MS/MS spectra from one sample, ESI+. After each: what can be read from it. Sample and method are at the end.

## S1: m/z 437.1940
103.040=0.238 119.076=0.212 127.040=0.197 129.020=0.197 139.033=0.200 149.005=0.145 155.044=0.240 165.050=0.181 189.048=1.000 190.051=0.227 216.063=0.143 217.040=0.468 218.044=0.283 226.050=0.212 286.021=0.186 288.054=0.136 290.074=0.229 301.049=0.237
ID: Ion formula probably C24H30NaO6+. This scan alone may not settle the call. Some main peaks are unassigned, so the spectrum may be mixed. RT 126 s.

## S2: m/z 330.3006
55.052=0.244 57.069=1.000[C4H9+] 64.017=0.298[C4H2N+] 70.066=0.694[C4H8N+] 77.038=0.135[C6H5+] 87.045=0.497[C4H7O2+] 88.075=0.204[C4H10NO+] 101.042=0.188 102.089=0.194 105.070=0.151[C8H9+] 106.037=0.141 127.056=0.110 145.048=0.155 191.074=0.162 200.058=0.368 200.098=0.130 201.055=0.228 202.076=0.136
ID: Ion formula probably C19H40NO3+. RT 128 s.

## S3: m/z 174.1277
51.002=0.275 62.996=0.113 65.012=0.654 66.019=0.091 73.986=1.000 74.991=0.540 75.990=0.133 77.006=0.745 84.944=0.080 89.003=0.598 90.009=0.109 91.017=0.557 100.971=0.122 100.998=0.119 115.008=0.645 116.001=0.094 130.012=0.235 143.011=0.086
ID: Ion formula C12H16N+; adduct and structure open. This scan alone may not settle the call. Some main peaks are unassigned, so the spectrum may be mixed. RT 128 s.

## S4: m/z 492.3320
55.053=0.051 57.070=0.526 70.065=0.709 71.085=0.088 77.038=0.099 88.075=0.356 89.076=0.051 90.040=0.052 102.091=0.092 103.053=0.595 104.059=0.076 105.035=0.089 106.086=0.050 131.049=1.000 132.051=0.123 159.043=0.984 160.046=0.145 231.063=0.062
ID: Small ions: 88.075 C4H10NO+, 71.085 C5H11+, 70.065 C4H8N+, 57.070 C4H9+, 55.053 C4H7+. Often a marker: 70.065 (proline immonium); isomers are possible. No formula scored well. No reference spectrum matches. RT 130 s.

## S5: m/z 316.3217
55.039=0.115 55.082=0.096 56.058=0.058 57.069=0.952[C4H9+] 58.074=0.104 68.047=0.103 70.064=1.000 73.998=0.071 77.037=0.114 88.075=0.108 144.077=0.060 167.069=0.062 287.758=0.120
ID: Ion formula C19H42NO2+; adduct and structure open. This scan alone may not settle the call. RT 136 s.

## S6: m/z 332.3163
56.049=1.000[C3H6N+] 57.070=0.875[C4H9+] 58.065=0.164[C3H8N+] 58.072=0.167 60.044=0.233[C2H6NO+] 68.050=0.085[C4H6N+] 70.064=0.095[C4H8N+] 71.085=0.159[C5H11+] 72.043=0.069[C3H6NO+] 74.063=0.171 79.051=0.078 86.059=0.066[C4H8NO+] 91.051=0.092 94.065=0.077[C6H8N+] 118.086=0.110[C5H12NO2+] 128.060=0.142 187.128=0.093 248.098=0.184
ID: Ion formula C19H42NO3+; adduct and structure open. Likely class: Organonitrogen compounds. This scan alone may not settle the call. RT 137 s.
Possible structures for C19H41NO3 [M+H]+ (probability): 0.11 CCCCCCCCCCCCCCC[N+]([O-])(CCO)CCO (in silico); 0.04 2-[3-dodecoxypropyl(2-hydroxyethyl)amino]ethanol, CCCCCCCCCCCCOCCCN(CCO)CCO; 0.03 CCCCCCCCCCCCCCOCN(CCO)CCO (in silico); 0.82 something else

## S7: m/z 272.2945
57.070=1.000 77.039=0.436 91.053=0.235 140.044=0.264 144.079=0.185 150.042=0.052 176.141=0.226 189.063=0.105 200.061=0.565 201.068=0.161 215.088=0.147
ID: Ion formula probably C17H38NO+. This scan alone may not settle the call. RT 137 s.

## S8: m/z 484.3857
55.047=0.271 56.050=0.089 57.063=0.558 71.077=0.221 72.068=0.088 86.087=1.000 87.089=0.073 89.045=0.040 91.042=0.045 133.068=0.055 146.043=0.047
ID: Ion formula probably C24H54NO8+. This scan alone may not settle the call. Some main peaks are unassigned, so the spectrum may be mixed. RT 140 s.

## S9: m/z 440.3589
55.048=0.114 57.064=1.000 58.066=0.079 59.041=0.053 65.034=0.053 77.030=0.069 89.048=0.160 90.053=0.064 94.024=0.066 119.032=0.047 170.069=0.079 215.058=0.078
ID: Ion formula probably C22H50NO7+. This scan alone may not settle the call. Some main peaks are unassigned, so the spectrum may be mixed. RT 140 s.

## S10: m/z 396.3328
55.017=0.124[C3H3O+] 55.055=0.343[C4H7+] 57.070=1.000[C4H9+] 59.049=0.127[C3H7O+] 67.052=0.157 68.998=0.040[C3HO2+] 87.043=0.041[C4H7O2+] 89.059=0.401[C4H9O2+] 91.057=0.061 93.074=0.064 103.049=0.146 105.070=0.064[C8H9+] 109.099=0.109 126.035=0.044
ID: Ion formula probably C20H46NO6+. RT 141 s.
Possible structures for C20H42O6 [M+NH4]+ (probability): 0.16 2-[2-[2-[2-(2-decoxyethoxy)ethoxy]ethoxy]ethoxy]ethanol, CCCCCCCCCCOCCOCCOCCOCCOCCO; 0.06 CCCCC(CC)CCCOCCOCCOCCOCCOCCO; 0.04 CCCCCCC(C)CCOCCOCCOCCOCCOCCO; 0.74 something else

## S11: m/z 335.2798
55.054=0.129[C4H7+] 57.070=1.000[C4H9+] 67.053=0.166[C5H7+] 103.052=0.139 202.812=0.052 214.071=0.056 265.087=0.070
ID: C18H39O5+; most likely C18H38O5 as [M+H]+. No structure assigned. Likely class: Organooxygen compounds. This scan alone may not settle the call. RT 142 s.
Possible structures for C18H38O5 [M+H]+ (probability): 0.38 2-[2-[2-(2-decoxyethoxy)ethoxy]ethoxy]ethanol, CCCCCCCCCCOCCOCCOCCOCCO; 0.05 2-[2-[2-[2-(3-methylnonoxy)ethoxy]ethoxy]ethoxy]ethanol, CCCCCCC(C)CCOCCOCCOCCOCCO; 0.57 something else

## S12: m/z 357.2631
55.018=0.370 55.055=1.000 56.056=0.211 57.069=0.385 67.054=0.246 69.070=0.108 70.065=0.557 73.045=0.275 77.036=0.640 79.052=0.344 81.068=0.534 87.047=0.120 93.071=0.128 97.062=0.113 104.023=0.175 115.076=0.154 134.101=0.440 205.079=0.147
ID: Small ions: 70.065 C4H8N+, 69.070 C5H9+, 57.069 C4H9+, 55.055 C4H7+, 55.018 C3H3O+. Often a marker: 70.065 (proline immonium); isomers are possible. No formula scored well. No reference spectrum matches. RT 142 s.

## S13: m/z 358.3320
56.993=0.105 57.032=0.179[C3H5O+] 57.069=1.000[C4H9+] 58.064=0.275[C3H8N+] 61.009=0.115 70.064=0.935[C4H8N+] 71.048=0.356[C4H7O+] 71.085=0.172[C5H11+] 88.074=0.461[C4H10NO+] 91.054=0.605[C7H7+] 103.094=0.195 115.076=0.493[C6H11O2+] 130.068=0.237 158.096=0.443 175.054=0.109 217.089=0.111 240.095=0.103 256.106=0.148
ID: Ion formula probably C21H44NO3+. This scan alone may not settle the call. RT 143 s.

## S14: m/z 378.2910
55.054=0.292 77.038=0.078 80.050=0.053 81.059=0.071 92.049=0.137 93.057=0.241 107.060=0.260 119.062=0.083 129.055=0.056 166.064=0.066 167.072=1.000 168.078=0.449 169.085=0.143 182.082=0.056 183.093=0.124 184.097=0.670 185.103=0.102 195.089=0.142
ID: Small ions: 80.050 C5H6N+, 55.054 C4H7+. No formula scored well. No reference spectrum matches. RT 146 s.

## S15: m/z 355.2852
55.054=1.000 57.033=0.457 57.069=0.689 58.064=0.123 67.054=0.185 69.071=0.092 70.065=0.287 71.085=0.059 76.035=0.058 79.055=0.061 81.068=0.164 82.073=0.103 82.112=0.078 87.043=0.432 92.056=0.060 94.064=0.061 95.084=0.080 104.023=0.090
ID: Small ions: 87.043 C4H7O2+, 79.055 C6H7+, 71.085 C5H11+, 70.065 C4H8N+, 69.071 C5H9+, 67.054 C5H7+, 58.064 C3H8N+, 57.069 C4H9+, 57.033 C3H5O+, 55.054 C4H7+. Often a marker: 70.065 (proline immonium); isomers are possible. No formula scored well. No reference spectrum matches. RT 147 s.

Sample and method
Organism: Antarctic bacteria
Mass spectrometer: Agilent QTOF
Preparation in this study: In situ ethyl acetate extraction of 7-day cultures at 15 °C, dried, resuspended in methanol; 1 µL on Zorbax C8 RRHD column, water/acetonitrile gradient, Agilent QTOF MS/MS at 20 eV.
Sample: medium: YES
Dataset: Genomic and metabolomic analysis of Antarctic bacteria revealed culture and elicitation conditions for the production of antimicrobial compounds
Tags: Metabolome, Antarctic, Bacteria
